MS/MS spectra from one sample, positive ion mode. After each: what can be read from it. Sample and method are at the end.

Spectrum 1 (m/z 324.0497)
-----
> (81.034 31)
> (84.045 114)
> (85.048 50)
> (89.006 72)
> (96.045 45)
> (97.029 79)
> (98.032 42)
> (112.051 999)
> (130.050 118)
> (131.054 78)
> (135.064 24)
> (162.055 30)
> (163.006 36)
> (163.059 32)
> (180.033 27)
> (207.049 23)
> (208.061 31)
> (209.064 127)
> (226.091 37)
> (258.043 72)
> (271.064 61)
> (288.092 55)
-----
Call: Ion C9H14N3O8S+, likely [M+H]+ of C9H13N3O8S; structure open. Confidence 0.71. Eluted at 118 s.
Peak formulas, by exact mass: 84.045 C4H6NO+ | 89.006 C3H5OS+ | 96.045 C5H6NO+ | 97.029 C5H5O2+ | 112.051 C4H6N3O+ | 130.050 C5H8NO3+
Chance of each structure for C9H13N3O8S [M+H]+: Nc1ccn(C2OC(COS(=O)(=O)O)C(O)C2O)c(=O)n1, p=0.39 | other, p=0.61

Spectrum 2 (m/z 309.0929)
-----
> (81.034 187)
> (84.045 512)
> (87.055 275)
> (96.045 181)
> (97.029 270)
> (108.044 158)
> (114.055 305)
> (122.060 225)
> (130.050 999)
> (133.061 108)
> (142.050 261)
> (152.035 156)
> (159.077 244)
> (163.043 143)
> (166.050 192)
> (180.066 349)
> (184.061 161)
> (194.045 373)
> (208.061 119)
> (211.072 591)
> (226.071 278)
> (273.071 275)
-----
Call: Ion formula probably C10H17N2O9+. Confidence 0.72. Eluted at 113 s.
Peak formulas, by exact mass: 81.034 C5H5O+ | 84.045 C4H6NO+ | 87.055 C3H7N2O+ | 96.045 C5H6NO+ | 97.029 C5H5O2+ | 108.044 C6H6NO+ | 114.055 C5H8NO2+ | 122.060 C7H8NO+ | 130.050 C5H8NO3+ | 133.061 C4H9N2O3+ | 142.050 C6H8NO3+ | 152.035 C7H6NO3+ | 159.077 C6H11N2O3+ | 166.050 C8H8NO3+ | 180.066 C9H10NO3+ | 184.061 C8H10NO4+ | 194.045 C9H8NO4+ | 211.072 C9H11N2O4+ (CH6O5 lost) | 273.071 C10H13N2O7+ (2 H2O lost)
Chance of each structure for C10H16N2O9 [M+H]+: NC(=O)CC(NC(=O)C1OC(O)C(O)C(O)C1O)C(=O)O (in silico), p=0.15 | other, p=0.85

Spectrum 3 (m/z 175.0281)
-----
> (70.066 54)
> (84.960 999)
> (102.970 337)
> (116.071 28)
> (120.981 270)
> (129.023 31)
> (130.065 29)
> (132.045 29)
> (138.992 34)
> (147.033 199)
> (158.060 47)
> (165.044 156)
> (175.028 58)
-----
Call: Probably not a sample metabolite as such: calcium adduct ion, CaC5H11O4+. Confidence 0.74. Eluted at 125 s.

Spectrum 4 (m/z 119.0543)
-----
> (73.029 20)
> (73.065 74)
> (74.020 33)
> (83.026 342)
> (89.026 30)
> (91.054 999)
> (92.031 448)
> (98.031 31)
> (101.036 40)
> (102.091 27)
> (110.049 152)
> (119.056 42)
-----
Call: Small ions: 73.065 C4H9O+. No formula scored well. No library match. Eluted at 127 s.

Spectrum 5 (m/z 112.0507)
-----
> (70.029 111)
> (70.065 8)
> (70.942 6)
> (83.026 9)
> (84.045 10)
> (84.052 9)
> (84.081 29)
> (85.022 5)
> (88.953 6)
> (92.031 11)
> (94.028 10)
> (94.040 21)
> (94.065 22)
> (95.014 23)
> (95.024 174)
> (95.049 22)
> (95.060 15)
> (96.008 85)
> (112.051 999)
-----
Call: Ion C4H6N3O+, likely [M+H]+ of C4H5N3O; structure open. This scan alone may not settle the call. Confidence 0.93. Eluted at 129 s.
Peak formulas, by exact mass: 70.029 C3H4NO+ (CH2N2 lost) | 94.040 C4H4N3+ (H2O lost) | 95.024 C4H3N2O+ (NH3 lost) | 112.051 C4H6N3O+ precursor
Chance of each structure for C4H5N3O [M+H]+: Isocytosine, Nc1nc(=O)cc[nH]1, p=0.29 | Cytosine, N=c1ccnc(O)[nH]1, p=0.08 | other, p=0.63

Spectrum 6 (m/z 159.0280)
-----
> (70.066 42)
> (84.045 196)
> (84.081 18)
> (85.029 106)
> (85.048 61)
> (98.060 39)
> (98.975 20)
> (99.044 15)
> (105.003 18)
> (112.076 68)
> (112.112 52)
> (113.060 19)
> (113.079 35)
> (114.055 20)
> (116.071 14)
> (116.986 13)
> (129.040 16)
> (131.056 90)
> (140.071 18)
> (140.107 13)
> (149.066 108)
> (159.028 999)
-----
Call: Reads as inorganic or metal-containing ion. This scan alone may not settle the call. Confidence 0.78. Eluted at 115 s.

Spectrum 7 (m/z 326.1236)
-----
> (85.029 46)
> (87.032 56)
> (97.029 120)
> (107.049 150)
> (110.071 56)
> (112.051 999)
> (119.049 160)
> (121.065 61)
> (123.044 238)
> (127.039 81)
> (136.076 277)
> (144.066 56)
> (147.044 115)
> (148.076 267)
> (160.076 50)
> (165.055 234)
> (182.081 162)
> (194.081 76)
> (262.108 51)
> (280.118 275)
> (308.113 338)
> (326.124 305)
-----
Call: Composition C15H20NO7+; not identified further. Class: Carboxylic acids and derivatives. Confidence 1.00. Eluted at 129 s.
Peak formulas, by exact mass: 85.029 C4H5O2+ | 97.029 C5H5O2+ | 107.049 C7H7O+ | 119.049 C8H7O+ | 121.065 C8H9O+ | 123.044 C7H7O2+ | 127.039 C6H7O3+ | 136.076 C8H10NO+ | 144.066 C6H10NO3+ | 147.044 C9H7O2+ | 148.076 C9H10NO+ | 160.076 C10H10NO+ | 165.055 C9H9O3+ | 182.081 C9H12NO3+ | 194.081 C10H12NO3+ | 262.108 C14H16NO4+ (CH2O2 + H2O lost) | 280.118 C14H18NO5+ (CH2O2 lost) | 308.113 C15H18NO6+ (H2O lost) | 326.124 C15H20NO7+ precursor

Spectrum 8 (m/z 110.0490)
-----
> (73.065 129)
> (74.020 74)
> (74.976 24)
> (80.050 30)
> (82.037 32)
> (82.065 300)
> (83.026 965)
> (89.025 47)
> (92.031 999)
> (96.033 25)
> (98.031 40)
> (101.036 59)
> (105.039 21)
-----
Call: No formula scored well. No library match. Eluted at 123 s.

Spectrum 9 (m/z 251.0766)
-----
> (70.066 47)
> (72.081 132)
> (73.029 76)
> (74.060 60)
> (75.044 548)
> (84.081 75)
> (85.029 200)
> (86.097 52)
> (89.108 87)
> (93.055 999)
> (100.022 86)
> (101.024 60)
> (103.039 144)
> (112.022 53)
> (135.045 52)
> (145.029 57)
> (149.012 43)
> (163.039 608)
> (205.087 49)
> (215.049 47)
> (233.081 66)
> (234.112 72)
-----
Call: Ion formula probably C9H15O8+. This scan alone may not settle the call. Confidence 0.74. Eluted at 119 s.
Peak formulas, by exact mass: 73.029 C3H5O2+ | 75.044 C3H7O2+ | 85.029 C4H5O2+ | 93.055 C3H9O3+ | 101.024 C4H5O3+ | 103.039 C4H7O3+ | 135.045 C8H7O2+
Chance of each structure for C9H14O8 [M+H]+: O=C1OC(C(O)CO)C(OCC(O)CO)=C1O, p=0.12 | O=C1OC(C(O)CO)C(O)=C1OCC(O)CO, p=0.08 | O=C1OC(C(CO)OCC(O)CO)C(O)=C1O, p=0.03 | other, p=0.77

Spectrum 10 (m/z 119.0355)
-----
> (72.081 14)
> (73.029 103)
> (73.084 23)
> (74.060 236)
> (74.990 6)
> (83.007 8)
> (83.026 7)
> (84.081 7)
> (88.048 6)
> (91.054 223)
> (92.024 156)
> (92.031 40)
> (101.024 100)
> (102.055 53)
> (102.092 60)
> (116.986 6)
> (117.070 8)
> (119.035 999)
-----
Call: Composition C5H3N4+; not identified further. This scan alone may not settle the call. Eluted at 136 s.

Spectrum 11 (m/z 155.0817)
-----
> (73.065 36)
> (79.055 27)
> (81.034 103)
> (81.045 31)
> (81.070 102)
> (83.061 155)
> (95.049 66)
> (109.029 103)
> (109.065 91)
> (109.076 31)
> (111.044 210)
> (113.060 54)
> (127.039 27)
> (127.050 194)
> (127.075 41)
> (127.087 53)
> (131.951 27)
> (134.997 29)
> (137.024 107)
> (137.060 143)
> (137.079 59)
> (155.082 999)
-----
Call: Ion C7H11N2O2+, likely [M+H]+ of C7H10N2O2; structure open. Confidence 0.72. Eluted at 131 s.
Peak formulas, by exact mass: 73.065 C4H9O+ (C3H2N2O lost) | 79.055 C6H7+ (CH4N2O2 lost) | 81.034 C5H5O+ (C2H6N2O lost) | 81.045 C4H5N2+ (C3H6O2 lost) | 81.070 C6H9+ (CH2N2O2 lost) | 83.061 C4H7N2+ (C3H4O2 lost) | 95.049 C6H7O+ (CH4N2O lost) | 109.029 C6H5O2+ (CH6N2 lost) | 109.076 C6H9N2+ (CH2O2 lost) | 111.044 C6H7O2+ (CH4N2 lost) | 113.060 C6H9O2+ (CH2N2 lost) | 127.050 C5H7N2O2+ (C2H4 lost) | 127.087 C6H11N2O+ (CO lost) | 155.082 C7H11N2O2+ precursor

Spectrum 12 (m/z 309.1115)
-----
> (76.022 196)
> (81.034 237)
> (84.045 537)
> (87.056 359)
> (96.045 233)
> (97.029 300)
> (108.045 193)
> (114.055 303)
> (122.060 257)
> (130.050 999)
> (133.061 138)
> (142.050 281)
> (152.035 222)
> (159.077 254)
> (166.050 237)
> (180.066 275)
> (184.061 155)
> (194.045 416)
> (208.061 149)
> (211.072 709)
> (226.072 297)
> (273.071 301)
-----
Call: Small ions: 159.077 C6H11N2O3+, 142.050 C6H8NO3+, 130.050 C5H8NO3+, 122.060 C7H8NO+, 114.055 C5H8NO2+, 108.045 C6H6NO+, 97.029 C5H5O2+, 96.045 C5H6NO+, 87.056 C3H7N2O+, 84.045 C4H6NO+, 81.034 C5H5O+. Formula candidates: C11H21N2O6S+, score 0.48. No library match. Eluted at 114 s.

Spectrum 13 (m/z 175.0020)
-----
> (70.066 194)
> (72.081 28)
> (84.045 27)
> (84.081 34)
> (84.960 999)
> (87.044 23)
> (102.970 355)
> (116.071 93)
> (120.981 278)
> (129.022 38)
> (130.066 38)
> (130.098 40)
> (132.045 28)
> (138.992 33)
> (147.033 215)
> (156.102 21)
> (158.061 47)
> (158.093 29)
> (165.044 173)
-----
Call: Ion formula probably C5H4KN4O+. Another ion of the same compound would help confirm this. Some main peaks are unassigned, so the spectrum may be mixed. Eluted at 114 s.

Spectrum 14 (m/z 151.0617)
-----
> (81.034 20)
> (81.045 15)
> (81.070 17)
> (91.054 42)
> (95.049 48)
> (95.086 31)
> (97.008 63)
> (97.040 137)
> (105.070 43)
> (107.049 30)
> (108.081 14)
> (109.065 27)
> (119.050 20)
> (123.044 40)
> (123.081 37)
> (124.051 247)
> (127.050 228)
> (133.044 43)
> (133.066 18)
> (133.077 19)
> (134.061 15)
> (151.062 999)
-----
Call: Ion C6H7N4O+, likely [M+H]+ of C6H6N4O; structure open. Eluted at 115 s.

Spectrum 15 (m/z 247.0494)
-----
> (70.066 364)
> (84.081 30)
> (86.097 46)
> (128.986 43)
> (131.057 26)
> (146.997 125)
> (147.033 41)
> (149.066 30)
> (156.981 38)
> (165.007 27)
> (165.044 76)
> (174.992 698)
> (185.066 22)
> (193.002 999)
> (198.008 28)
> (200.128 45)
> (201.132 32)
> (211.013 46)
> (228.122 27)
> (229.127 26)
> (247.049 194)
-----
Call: Reads as metal adduct ion. Confidence 0.75. Eluted at 136 s.

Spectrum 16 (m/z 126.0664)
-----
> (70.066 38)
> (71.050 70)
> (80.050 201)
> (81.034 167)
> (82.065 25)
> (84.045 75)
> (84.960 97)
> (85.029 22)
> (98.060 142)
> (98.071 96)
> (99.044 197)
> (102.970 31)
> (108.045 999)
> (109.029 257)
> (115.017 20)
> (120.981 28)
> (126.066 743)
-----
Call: Ion C5H8N3O+, likely [M+H]+ of C5H7N3O; structure open. Eluted at 114 s.

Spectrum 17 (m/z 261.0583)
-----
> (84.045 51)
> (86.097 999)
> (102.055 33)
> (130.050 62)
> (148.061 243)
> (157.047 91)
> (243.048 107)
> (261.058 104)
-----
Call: Neutral losses: H2O to 243.048. Small ions: 130.050 C5H8NO3+, 84.045 C4H6NO+. No formula scored well. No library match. Eluted at 131 s.

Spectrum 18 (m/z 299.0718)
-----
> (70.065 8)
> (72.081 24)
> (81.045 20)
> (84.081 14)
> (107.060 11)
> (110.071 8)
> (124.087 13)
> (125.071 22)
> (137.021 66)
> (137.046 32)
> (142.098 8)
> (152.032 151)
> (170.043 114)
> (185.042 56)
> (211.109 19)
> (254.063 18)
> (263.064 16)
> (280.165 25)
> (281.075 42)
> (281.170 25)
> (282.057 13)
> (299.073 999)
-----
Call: Small ions: 84.081 C5H10N+, 81.045 C4H5N2+, 72.081 C4H10N+, 70.065 C4H8N+. No formula scored well. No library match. Eluted at 111 s.

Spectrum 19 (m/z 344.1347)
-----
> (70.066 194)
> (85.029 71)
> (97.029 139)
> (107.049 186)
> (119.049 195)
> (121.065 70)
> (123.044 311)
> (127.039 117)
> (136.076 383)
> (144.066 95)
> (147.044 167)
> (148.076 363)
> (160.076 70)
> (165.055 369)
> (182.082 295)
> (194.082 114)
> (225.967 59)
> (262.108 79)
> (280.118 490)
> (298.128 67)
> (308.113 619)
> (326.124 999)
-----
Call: Likely N-Fructosyl tyrosine, O=C(O)C(Cc1ccc(O)cc1)NCC1(O)OC(CO)C(O)C1O or a close isomer (C15H21NO8, [M+H]+). Class: Carboxylic acids and derivatives. Confidence 0.83. Eluted at 127 s.
Peak formulas, by exact mass: 70.066 C4H8N+ | 85.029 C4H5O2+ | 97.029 C5H5O2+ | 107.049 C7H7O+ | 119.049 C8H7O+ | 121.065 C8H9O+ | 123.044 C7H7O2+ | 127.039 C6H7O3+ | 136.076 C8H10NO+ | 144.066 C6H10NO3+ | 147.044 C9H7O2+ | 148.076 C9H10NO+ | 160.076 C10H10NO+ | 165.055 C9H9O3+ | 182.082 C9H12NO3+ | 194.082 C10H12NO3+ | 262.108 C14H16NO4+ (CH6O4 lost) | 280.118 C14H18NO5+ (CH2O2 + H2O lost) | 298.128 C14H20NO6+ (CH2O2 lost) | 308.113 C15H18NO6+ (2 H2O lost) | 326.124 C15H20NO7+ (H2O lost)
Chance of each structure for C15H21NO8 [M+H]+: N-(1-deoxy-fructopyranos-1-yl)-tyrosine betaine, O=C(O)C(Cc1ccc(O)cc1)NCC1(O)OCC(O)C(O)C1O, p=0.18 | N-Fructosyl tyrosine, O=C(O)C(Cc1ccc(O)cc1)NCC1(O)OC(CO)C(O)C1O, p=0.17 | O=C(O)C(Cc1ccc(O)cc1)NCC(=O)C(O)C(O)C(O)CO, p=0.03 | other, p=0.62

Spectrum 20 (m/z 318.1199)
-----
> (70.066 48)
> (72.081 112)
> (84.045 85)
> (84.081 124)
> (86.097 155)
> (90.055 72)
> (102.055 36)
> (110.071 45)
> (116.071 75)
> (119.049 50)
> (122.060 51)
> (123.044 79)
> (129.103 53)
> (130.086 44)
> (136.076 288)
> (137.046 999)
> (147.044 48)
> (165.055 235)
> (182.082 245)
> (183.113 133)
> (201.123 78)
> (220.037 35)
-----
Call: Small ions: 137.046 C5H5N4O+, 136.076 C8H10NO+, 129.103 C6H13N2O+, 123.044 C7H7O2+, 122.060 C7H8NO+, 116.071 C5H10NO2+, 90.055 C3H8NO2+, 86.097 C5H12N+, 84.081 C5H10N+, 84.045 C4H6NO+, 72.081 C4H10N+. Formula candidates: C14H16N5O4+, score 0.45; C14H24NO3S2+, score 0.24. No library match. Eluted at 117 s.

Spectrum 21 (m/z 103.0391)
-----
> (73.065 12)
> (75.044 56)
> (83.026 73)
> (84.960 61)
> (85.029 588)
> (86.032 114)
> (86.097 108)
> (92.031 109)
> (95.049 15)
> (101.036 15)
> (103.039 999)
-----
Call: Neutral losses: H2O to 85.029. Small ions: 85.029 C4H5O2+, 75.044 C3H7O2+. No formula scored well. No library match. Eluted at 132 s.

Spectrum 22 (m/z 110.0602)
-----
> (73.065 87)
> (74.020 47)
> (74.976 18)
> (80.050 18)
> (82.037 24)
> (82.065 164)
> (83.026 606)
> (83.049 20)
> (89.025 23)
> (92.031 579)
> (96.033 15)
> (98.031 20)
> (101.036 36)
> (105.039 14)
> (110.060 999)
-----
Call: Ion formula probably C6H8NO+. Some main peaks are unassigned, so the spectrum may be mixed. Eluted at 124 s.

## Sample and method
Organism: Solanum lycopersicum
Mass spectrometer: Q Exactive
Preparation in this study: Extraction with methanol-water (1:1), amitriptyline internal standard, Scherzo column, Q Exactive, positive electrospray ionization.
This injection: extract: methanol-water (1:1); method: Scherzo column, positive ESI, Q Exactive; material: Skin
Project: Tomato Endophyte Positive Mode
